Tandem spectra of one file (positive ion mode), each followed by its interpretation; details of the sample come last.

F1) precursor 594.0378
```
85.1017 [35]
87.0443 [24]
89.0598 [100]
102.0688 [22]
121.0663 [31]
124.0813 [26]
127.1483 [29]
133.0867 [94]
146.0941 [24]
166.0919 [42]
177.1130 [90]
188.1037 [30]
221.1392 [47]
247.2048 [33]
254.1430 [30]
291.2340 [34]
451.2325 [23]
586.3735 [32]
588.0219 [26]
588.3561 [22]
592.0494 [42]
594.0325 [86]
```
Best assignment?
Small ions: 127.1483 C9H19+, 89.0598 C4H9O2+, 87.0443 C4H7O2+, 85.1017 C6H13+. No confident formula. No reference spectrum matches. It comes off at 6.2 min.

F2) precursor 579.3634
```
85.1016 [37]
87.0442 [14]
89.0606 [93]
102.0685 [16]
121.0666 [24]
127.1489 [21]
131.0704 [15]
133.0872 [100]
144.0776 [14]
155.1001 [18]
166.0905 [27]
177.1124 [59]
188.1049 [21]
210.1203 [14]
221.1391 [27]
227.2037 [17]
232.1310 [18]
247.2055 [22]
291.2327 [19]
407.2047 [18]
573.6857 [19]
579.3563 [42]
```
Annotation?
Small ions: 131.0704 C6H11O3+, 87.0442 C4H7O2+, 85.1016 C6H13+. No confident formula. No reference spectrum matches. It comes off at 6.2 min.

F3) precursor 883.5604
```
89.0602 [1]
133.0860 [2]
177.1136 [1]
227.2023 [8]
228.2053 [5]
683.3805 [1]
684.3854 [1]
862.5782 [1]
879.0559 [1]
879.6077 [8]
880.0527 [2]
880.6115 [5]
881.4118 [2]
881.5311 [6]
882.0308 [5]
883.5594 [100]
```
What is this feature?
Ion formula probably C42H84NaO17+. It comes off at 6.2 min.

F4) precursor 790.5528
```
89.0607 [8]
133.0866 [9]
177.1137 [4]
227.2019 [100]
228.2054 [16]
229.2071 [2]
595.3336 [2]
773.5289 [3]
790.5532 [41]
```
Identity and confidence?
Ion formula probably C38H80NO15+. This spectrum alone may not be enough to confirm it. It comes off at 6.2 min.

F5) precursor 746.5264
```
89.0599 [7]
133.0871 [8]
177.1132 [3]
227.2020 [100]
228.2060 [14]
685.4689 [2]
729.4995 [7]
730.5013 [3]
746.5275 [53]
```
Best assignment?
Ion formula probably C36H76NO14+. A better scan would help confirm this. It comes off at 6.2 min.

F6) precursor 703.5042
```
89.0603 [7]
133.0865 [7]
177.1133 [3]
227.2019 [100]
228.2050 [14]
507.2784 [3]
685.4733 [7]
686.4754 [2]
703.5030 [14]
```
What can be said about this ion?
Ion formula probably C34H72NO13+. What was isolated is the M+1 isotope of that ion. It comes off at 6.2 min.

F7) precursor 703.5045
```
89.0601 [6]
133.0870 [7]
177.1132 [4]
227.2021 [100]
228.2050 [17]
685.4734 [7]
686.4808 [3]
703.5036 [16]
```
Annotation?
Ion formula probably C34H72NO13+. What was isolated is the M+1 isotope of that ion. It comes off at 6.3 min.

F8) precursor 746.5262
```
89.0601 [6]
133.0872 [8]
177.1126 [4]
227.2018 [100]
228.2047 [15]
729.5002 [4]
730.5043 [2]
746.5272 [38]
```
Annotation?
Ion formula probably C36H76NO14+. A better scan would help confirm this. It comes off at 6.3 min.

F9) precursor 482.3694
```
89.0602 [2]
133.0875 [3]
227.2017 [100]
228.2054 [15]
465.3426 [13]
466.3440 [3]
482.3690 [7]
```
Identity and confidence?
Ion formula probably C24H52NO8+. This spectrum alone may not be enough to confirm it. It comes off at 6.3 min.

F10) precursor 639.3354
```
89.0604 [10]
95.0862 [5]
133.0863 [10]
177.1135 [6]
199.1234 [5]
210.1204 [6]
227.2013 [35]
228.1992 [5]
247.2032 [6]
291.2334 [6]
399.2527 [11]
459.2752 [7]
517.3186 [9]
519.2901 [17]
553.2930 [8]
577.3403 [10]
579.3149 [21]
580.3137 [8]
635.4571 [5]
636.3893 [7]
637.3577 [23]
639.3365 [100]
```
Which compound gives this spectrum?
Ion formula probably C31H52NaO12+. A better scan would help confirm this. (p = 0.69). It comes off at 6.4 min.
Annotated peaks: m/z 639.3365 C31H52NaO12+ precursor | m/z 519.2901 C27H44NaO8+ | m/z 517.3186 C23H49O12+ | m/z 247.2032 C15H28NaO+ | m/z 227.2013 C14H27O2+ | m/z 95.0862 C7H11+ | m/z 89.0604 C4H9O2+

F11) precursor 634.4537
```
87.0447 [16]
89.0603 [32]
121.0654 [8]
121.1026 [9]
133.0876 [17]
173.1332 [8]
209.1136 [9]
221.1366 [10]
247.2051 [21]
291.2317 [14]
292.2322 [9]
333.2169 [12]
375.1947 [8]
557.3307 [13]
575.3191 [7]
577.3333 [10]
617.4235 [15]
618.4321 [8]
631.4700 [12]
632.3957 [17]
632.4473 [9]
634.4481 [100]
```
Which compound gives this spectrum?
Ion formula probably C33H64NO10+. It comes off at 6.4 min.

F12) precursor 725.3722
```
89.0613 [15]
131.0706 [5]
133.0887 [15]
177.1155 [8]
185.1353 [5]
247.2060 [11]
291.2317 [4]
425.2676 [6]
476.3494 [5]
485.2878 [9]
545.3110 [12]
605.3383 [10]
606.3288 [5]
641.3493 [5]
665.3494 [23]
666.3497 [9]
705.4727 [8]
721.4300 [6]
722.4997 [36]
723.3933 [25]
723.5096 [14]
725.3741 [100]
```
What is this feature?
Ion formula probably C35H58NaO14+. A better scan would help confirm this. It comes off at 6.4 min.

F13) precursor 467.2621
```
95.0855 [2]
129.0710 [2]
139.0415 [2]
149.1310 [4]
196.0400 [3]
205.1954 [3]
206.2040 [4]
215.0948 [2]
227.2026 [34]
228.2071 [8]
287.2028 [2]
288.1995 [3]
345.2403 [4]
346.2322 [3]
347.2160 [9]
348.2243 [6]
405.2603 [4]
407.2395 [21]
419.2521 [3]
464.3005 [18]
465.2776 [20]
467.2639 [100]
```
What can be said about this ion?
Ion formula probably C23H40NaO8+. A better scan would help confirm this. It comes off at 6.4 min.

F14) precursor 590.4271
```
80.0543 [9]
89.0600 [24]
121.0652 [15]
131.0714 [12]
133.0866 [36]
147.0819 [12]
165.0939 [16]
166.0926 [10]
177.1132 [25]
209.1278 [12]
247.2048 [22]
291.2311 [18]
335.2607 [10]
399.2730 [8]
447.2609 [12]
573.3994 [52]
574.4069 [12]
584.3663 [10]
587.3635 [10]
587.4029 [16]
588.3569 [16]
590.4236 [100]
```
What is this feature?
Composition C31H60NO9+; not identified further. A better scan would help confirm this. It comes off at 6.4 min.

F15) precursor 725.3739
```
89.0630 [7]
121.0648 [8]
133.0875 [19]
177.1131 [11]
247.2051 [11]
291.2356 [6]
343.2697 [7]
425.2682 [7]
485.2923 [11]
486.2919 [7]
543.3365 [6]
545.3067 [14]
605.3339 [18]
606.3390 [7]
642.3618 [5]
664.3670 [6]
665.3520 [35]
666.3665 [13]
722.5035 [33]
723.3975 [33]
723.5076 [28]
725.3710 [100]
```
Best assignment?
Ion formula probably C35H58NaO14+. A better scan would help confirm this. It comes off at 6.4 min.

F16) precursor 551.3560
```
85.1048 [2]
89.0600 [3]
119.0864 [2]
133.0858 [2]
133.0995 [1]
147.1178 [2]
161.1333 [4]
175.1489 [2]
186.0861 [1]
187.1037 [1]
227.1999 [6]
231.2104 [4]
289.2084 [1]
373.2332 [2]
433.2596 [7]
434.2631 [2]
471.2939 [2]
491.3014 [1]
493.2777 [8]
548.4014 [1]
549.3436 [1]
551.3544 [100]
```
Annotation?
Ion formula probably C29H52NaO8+. This ion alone may not settle the call. It comes off at 6.4 min.

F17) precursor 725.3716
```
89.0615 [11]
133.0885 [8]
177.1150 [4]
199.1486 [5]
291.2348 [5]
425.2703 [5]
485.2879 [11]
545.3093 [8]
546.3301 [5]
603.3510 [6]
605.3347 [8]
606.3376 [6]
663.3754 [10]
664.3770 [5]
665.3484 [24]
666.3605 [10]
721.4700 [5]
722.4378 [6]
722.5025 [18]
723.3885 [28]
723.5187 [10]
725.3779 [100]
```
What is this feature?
Mass differences fit C2H4O2 to 665.3484, C6H12O6 to 545.3093. No confident formula. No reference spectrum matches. It comes off at 6.4 min.

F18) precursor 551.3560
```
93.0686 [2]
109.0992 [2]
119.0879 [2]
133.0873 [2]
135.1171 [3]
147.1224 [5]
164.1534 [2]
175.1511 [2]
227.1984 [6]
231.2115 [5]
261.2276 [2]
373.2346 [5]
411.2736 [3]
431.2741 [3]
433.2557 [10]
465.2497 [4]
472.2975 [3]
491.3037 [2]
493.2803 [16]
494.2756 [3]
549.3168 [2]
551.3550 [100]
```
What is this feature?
Ion formula probably C31H51O8+. A better scan would help confirm this. (p = 0.77). It comes off at 6.5 min.
Annotated peaks: m/z 551.3550 C31H51O8+ precursor | m/z 493.2803 C27H41O8+ | m/z 465.2497 C25H37O8+ | m/z 433.2557 C25H37O6+ | m/z 411.2736 C23H39O6+ | m/z 373.2346 C23H33O4+ | m/z 231.2115 C17H27+ | m/z 135.1171 C10H15+ | m/z 93.0686 C7H9+

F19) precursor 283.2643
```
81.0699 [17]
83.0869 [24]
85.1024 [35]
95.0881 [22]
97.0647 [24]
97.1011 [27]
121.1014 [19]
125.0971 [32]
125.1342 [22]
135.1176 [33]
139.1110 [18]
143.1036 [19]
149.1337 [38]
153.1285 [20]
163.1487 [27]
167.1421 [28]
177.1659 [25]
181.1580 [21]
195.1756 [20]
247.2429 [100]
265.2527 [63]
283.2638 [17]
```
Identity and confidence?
Composition C18H35O2+; not identified further. A better scan would help confirm this. (p = 0.98). It comes off at 6.5 min.
Annotated peaks: m/z 283.2638 C18H35O2+ precursor | m/z 265.2527 C18H33O+ | m/z 247.2429 C18H31+ | m/z 181.1580 C12H21O+ | m/z 167.1421 C11H19O+ | m/z 139.1110 C9H15O+ | m/z 135.1176 C10H15+ | m/z 121.1014 C9H13+ | m/z 97.1011 C7H13+ | m/z 97.0647 C6H9O+ | m/z 81.0699 C6H9+

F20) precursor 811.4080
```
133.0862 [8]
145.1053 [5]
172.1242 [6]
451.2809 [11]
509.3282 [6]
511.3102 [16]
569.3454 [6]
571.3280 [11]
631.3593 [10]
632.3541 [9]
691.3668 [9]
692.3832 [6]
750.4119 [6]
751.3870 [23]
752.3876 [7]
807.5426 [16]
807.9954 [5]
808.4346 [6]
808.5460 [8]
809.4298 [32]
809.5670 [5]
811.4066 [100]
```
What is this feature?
Ion formula probably C39H64NaO16+. A better scan would help confirm this. (p = 0.81). It comes off at 6.5 min.
Annotated peaks: m/z 811.4066 C39H64NaO16+ precursor | m/z 751.3870 C37H60NaO14+ | m/z 750.4119 C38H63NaO13+• | m/z 632.3541 C33H53NaO10+• | m/z 571.3280 C26H51O13+ | m/z 569.3454 C32H50NaO7+ | m/z 511.3102 C24H47O11+ | m/z 509.3282 C25H49O10+ | m/z 451.2809 C27H40NaO4+ | m/z 172.1242 C13H16+•

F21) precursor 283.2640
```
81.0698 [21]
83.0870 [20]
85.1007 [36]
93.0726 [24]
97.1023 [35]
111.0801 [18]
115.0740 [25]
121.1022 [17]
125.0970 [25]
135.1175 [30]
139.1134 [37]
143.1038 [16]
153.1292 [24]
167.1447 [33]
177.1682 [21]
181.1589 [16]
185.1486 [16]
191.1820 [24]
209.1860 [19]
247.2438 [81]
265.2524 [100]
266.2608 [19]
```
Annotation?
Composition C18H35O2+; not identified further. A better scan would help confirm this. It comes off at 6.5 min.

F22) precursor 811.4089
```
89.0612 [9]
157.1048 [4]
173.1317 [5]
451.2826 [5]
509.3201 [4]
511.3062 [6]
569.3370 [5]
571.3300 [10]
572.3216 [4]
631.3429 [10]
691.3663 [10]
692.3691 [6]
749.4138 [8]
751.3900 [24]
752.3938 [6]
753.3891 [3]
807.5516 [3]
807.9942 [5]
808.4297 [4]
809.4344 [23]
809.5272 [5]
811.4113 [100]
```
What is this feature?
Ion formula probably C39H64NaO16+. A better scan would help confirm this. It comes off at 6.5 min.

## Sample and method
Organism or sample type: Homo sapiens
Instrument: maXis
Study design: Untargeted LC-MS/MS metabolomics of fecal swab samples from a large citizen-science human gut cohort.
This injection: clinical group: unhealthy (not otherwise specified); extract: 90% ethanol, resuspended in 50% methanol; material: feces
Dataset: AmericanGut3K dataset
